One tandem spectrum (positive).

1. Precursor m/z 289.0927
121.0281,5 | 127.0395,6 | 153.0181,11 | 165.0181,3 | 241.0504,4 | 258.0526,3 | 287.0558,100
The ion is C12H17O8+. This ion alone may not settle the call. Some main peaks are unassigned, so the spectrum may be mixed. Elutes at 4.1 min.

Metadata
Source given for the study: food metagenome
Mass spectrometer: maXis
Preparation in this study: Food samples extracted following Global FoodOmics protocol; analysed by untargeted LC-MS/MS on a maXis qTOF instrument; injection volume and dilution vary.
Run details: method: dilution 1x; material: borage blue flower
Project: GFOP - subsets - Qemistree
